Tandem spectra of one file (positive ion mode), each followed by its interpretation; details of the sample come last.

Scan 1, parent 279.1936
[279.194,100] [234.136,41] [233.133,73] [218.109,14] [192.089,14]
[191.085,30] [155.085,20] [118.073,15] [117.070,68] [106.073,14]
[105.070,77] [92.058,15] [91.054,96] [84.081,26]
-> Ion formula C20H24N+; adduct and structure open. Likely class: Dibenzocycloheptenes. The selected precursor is its M+1 isotope peak. (p = 0.98). Elutes at 259 s.

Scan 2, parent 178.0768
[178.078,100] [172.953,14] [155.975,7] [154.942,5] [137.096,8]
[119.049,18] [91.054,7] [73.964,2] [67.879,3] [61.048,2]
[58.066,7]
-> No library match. No formula scored well. Elutes at 261 s.

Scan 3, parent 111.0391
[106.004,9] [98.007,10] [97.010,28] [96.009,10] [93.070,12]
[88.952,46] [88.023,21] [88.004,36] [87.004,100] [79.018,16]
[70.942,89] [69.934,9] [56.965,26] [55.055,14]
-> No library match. No formula scored well. Elutes at 145 s.

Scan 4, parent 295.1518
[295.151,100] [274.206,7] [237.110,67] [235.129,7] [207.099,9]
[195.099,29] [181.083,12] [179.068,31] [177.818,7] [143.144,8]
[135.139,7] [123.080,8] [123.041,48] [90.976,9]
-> Likely formula C14H24O5 ([M+Na]+, ion C14H24NaO5+). (p = 0.79). Elutes at 310 s.
Annotated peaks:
- 295.151: C14H24NaO5+ (precursor)
- 237.110: C11H18NaO4+ (C3H6O lost)
- 207.099: C10H16NaO3+ (C4H8O2 lost)
- 195.099: C9H16NaO3+
- 181.083: C8H14NaO3+
- 179.068: C8H12NaO3+
- 143.144: C9H19O+
- 123.080: C8H11O+
- 123.041: C5H8NaO2+
Ranked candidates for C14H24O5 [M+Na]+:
- CC(CC1COC(C)(C)O1)C1OC(C)(C)OC1C=O: 0.10
- CC=CC1OC(C)(C)OC1C(O)C1COC(C)(C)O1: 0.05
- other: 0.85

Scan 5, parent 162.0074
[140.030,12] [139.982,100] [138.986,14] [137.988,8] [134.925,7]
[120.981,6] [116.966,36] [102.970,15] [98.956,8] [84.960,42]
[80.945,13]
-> Likely inorganic or metal-containing ion. (p = 0.80). Elutes at 177 s.

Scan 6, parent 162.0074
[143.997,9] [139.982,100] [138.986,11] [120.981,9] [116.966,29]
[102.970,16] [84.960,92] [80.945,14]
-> Likely inorganic or metal-containing ion. (p = 0.80). Elutes at 127 s.

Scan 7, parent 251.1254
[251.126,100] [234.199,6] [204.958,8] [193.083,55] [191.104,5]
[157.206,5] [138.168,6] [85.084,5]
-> Best ion formula, uncertain: C12H20NaO4+. (p = 0.88). Elutes at 288 s.
Annotated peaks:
- 251.126: C12H20NaO4+ (precursor)
- 193.083: C9H14NaO3+ (C3H6O lost)
- 191.104: C10H16NaO2+ (C2H4O2 lost)

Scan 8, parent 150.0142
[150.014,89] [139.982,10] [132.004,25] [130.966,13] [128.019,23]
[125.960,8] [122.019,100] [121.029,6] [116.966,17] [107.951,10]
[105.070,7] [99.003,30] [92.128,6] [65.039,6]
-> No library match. No formula scored well. Precursor loses H2O to 132.004, CO to 122.019. Elutes at 158 s.

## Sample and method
Instrument: Q Exactive
Run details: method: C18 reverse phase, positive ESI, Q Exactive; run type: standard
Data set: SD Zoo - Rhino fecal samples 2019
Keywords: Rhino, fecal
Repository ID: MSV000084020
